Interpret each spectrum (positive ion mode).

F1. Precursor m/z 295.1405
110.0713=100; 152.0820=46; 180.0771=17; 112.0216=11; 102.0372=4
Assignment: Tentatively CC(=O)NC(Cc1cnc[nH]1)C(=O)N1CCCC1C(=O)O or a related isomer (C13H18N4O4, [M+H]+). Likely class: Carboxylic acids and derivatives. (p = 0.57). Retention 1.3 min.
Ranked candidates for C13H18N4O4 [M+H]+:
CC(=O)NC(Cc1cnc[nH]1)C(=O)N1CCCC1C(=O)O, p=0.57
not listed, p=0.43
Annotated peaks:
110.0713: C5H8N3+
152.0820: C7H10N3O+
180.0771: C8H10N3O2+

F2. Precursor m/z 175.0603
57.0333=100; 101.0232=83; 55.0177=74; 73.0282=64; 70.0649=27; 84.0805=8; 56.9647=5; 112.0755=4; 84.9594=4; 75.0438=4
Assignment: Fragments with one fitting formula: 101.0232 C4H5O3+, 73.0282 C3H5O2+, 70.0649 C4H8N+, 57.0333 C3H5O+, 55.0177 C3H3O+. Possible markers: 70.0649 (proline immonium). No formula scored well. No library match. Retention 1.3 min.

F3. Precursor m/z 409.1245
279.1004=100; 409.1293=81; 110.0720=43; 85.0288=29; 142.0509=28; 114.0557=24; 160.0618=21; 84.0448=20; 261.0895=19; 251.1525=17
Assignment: Fragments with one fitting formula: 160.0618 C7H6N5+, 85.0288 C4H5O2+, 84.0448 C4H6NO+. Possible markers: 84.0448 (glutamate or glutamine fragment). No formula scored well. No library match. Retention 1.3 min.

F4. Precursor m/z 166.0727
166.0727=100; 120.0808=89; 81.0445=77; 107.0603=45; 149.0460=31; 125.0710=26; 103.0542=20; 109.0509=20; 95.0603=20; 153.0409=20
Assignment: C6H8N5O+; most likely C6H7N5O as [M+H]+. No structure assigned. Retention 1.3 min.

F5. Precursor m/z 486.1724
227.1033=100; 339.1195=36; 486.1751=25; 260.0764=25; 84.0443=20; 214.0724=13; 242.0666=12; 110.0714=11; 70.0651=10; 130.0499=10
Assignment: Fragments with one fitting formula: 130.0499 C5H8NO3+, 110.0714 C5H8N3+, 84.0443 C4H6NO+, 70.0651 C4H8N+. Possible markers: 84.0443 (glutamate or glutamine fragment). Ranked ion formulas (unconfirmed): C20H28N3O11+ (92% of fragment height). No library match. Retention 1.3 min.

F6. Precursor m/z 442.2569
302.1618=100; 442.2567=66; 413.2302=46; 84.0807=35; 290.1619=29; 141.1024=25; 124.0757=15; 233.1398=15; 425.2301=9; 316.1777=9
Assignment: C22H32N7O3+; most likely C22H31N7O3 as [M+H]+. No structure assigned. (p = 0.78). Retention 1.3 min.
Annotated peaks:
84.0807: C5H10N+
124.0757: C7H10NO+
141.1024: C7H13N2O+
233.1398: C12H17N4O+
290.1619: C14H20N5O2+
302.1618: C15H20N5O2+
413.2302: C21H29N6O3+ (CH3N lost)
425.2301: C22H29N6O3+ (NH3 lost)
442.2567: C22H32N7O3+ (precursor)

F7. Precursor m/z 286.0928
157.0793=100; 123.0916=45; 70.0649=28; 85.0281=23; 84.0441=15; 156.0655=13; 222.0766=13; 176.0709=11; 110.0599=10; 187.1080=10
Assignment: Best ion formula, uncertain: C12H16NO7+. Some main peaks are unassigned, so the spectrum may be mixed. Retention 1.3 min.

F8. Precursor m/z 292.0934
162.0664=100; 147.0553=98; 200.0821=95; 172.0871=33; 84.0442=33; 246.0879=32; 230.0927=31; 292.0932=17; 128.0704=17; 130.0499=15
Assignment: C13H14N3O5+; most likely C13H13N3O5 as [M+H]+. No structure assigned. Likely class: Carboxylic acids and derivatives. (p = 0.85). Retention 1.3 min.
Ranked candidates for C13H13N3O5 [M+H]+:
O=C(O)CCC(NC(=O)c1ccc2nccn2c1)C(=O)O (in silico), p=0.09
2-(3H-benzimidazole-5-carbonylamino)pentanedioic acid, O=C(O)CCC(NC(=O)c1ccc2nc[nH]c2c1)C(=O)O, p=0.04
not listed, p=0.87
Annotated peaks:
84.0442: C4H6NO+
128.0704: C6H10NO2+
130.0499: C5H8NO3+
147.0553: C8H7N2O+
162.0664: C8H8N3O+
172.0871: C10H10N3+
200.0821: C11H10N3O+ (C2H4O4 lost)
230.0927: C12H12N3O2+ (CH2O3 lost)
246.0879: C12H12N3O3+ (CH2O2 lost)
292.0932: C13H14N3O5+ (precursor)

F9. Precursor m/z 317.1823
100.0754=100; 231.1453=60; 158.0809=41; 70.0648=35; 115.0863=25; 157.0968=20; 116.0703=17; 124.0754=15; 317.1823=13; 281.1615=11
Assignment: C13H25N4O5+; most likely C13H24N4O5 as [M+H]+. No structure assigned. (p = 0.84). Retention 1.4 min.
Annotated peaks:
70.0648: C4H8N+
100.0754: C5H10NO+
115.0863: C5H11N2O+
116.0703: C5H10NO2+
124.0754: C7H10NO+
157.0968: C7H13N2O2+
158.0809: C7H12NO3+
231.1453: C9H19N4O3+ (C4H6O2 lost)
281.1615: C13H21N4O3+ (2 H2O lost)
317.1823: C13H25N4O5+ (precursor)

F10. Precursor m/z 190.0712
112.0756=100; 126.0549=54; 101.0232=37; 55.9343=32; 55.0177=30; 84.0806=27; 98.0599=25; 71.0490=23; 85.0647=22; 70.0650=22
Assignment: Likely 4-(1-carboxyethylamino)-4-oxobutanoic acid, CC(NC(=O)CCC(=O)O)C(=O)O (C7H11NO5, [M+H]+). Likely class: Carboxylic acids and derivatives. (p = 0.71). Retention 1.4 min.
Ranked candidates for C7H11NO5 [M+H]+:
4-(1-carboxyethylamino)-4-oxobutanoic acid, CC(NC(=O)CCC(=O)O)C(=O)O, p=0.71
not listed, p=0.29
Annotated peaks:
55.0177: C3H3O+
70.0650: C4H8N+
71.0490: C4H7O+
84.0806: C5H10N+
85.0647: C5H9O+
98.0599: C5H8NO+ (C2H4O4 lost)
101.0232: C4H5O3+ from *C(=O)CCC(=O)O
112.0756: C6H10NO+ (CH2O4 lost)
126.0549: C6H8NO2+ (CH2O2 + H2O lost)

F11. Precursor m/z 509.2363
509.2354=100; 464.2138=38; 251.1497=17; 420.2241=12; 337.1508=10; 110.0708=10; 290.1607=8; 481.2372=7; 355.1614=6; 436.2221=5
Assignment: Neutral losses: CH3NO to 464.2138. Fragments with one fitting formula: 110.0708 C5H8N3+. Possible markers: 110.0708 (histidine immonium). No formula scored well. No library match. Retention 1.4 min.

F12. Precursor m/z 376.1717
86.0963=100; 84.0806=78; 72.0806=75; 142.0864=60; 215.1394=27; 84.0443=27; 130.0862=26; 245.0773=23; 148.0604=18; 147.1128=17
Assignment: C15H26N3O8+; most likely C15H25N3O8 as [M+H]+. No structure assigned. (p = 0.81). Retention 1.4 min.
Ranked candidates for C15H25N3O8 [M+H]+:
Leu-Asp-Glu, CC(C)CC(N)C(=O)NC(CC(=O)O)C(=O)NC(CCC(=O)O)C(=O)O, p=0.18
Leu-Glu-Asp, CC(C)CC(N)C(=O)NC(CCC(=O)O)C(=O)NC(CC(=O)O)C(=O)O, p=0.12
Asp-Ile-Glu, CCC(C)C(NC(=O)C(N)CC(=O)O)C(=O)NC(CCC(=O)O)C(=O)O, p=0.07
Glu-Leu-Asp, CC(C)CC(NC(=O)C(N)CCC(=O)O)C(=O)NC(CC(=O)O)C(=O)O, p=0.05
Ile-Glu-Asp, CCC(C)C(N)C(=O)NC(CCC(=O)O)C(=O)NC(CC(=O)O)C(=O)O, p=0.04
not listed, p=0.54
Annotated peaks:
72.0806: C4H10N+
84.0443: C4H6NO+
84.0806: C5H10N+
86.0963: C5H12N+
130.0862: C6H12NO2+
142.0864: C7H12NO2+
147.1128: C6H15N2O2+
148.0604: C5H10NO4+
215.1394: C10H19N2O3+
245.0773: C9H13N2O6+

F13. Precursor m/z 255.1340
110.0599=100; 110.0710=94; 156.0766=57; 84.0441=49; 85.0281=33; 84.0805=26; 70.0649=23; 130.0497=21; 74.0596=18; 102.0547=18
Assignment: Best ion formula, uncertain: C12H19N2O4+. (p = 0.81). Retention 1.4 min.
Annotated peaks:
70.0649: C4H8N+
74.0596: C3H8NO+
84.0441: C4H6NO+
84.0805: C5H10N+
85.0281: C4H5O2+
102.0547: C4H8NO2+
110.0599: C6H8NO+
130.0497: C5H8NO3+

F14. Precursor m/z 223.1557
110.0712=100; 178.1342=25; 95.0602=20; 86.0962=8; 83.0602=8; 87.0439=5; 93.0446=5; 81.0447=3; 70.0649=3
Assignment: Tentatively 2-amino-N-cyclopentyl-3-(1H-imidazol-5-yl)propanamide, NC(Cc1cnc[nH]1)C(=O)NC1CCCC1 or a related isomer (C11H18N4O, [M+H]+). Likely class: Carboxylic acids and derivatives. (p = 0.52). Retention 1.4 min.
Ranked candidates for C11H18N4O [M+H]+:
2-amino-N-cyclopentyl-3-(1H-imidazol-5-yl)propanamide, NC(Cc1cnc[nH]1)C(=O)NC1CCCC1, p=0.23
2-(cyclopentylamino)-3-(1H-imidazol-5-yl)propanamide, NC(=O)C(Cc1cnc[nH]1)NC1CCCC1, p=0.11
2-amino-3-(1H-imidazol-5-yl)-1-piperidin-1-ylpropan-1-one, NC(Cc1cnc[nH]1)C(=O)N1CCCCC1, p=0.05
not listed, p=0.61
Annotated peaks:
83.0602: C4H7N2+
86.0962: C5H12N+
93.0446: C5H5N2+
95.0602: C5H7N2+
110.0712: C5H8N3+
178.1342: C10H16N3+ (CH3NO lost)

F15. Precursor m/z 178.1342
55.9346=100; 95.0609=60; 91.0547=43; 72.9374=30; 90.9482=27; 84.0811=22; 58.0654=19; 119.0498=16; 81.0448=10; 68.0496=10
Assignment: The ion is C10H16N3+. May be an in-source fragment. Some main peaks are unassigned, so the spectrum may be mixed. Retention 1.5 min.

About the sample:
Source: Amycolatopsis japonicum
Mass spectrometer: Orbitrap ID-X
Preparation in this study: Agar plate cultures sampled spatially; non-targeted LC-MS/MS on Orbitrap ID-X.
Genotype: EDDS gene deletion mutant
Setting: agar plate
Project: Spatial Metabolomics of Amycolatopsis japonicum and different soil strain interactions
Tags: Amycolatopsis japonicum, Soil bacteria, Metabolic interaction
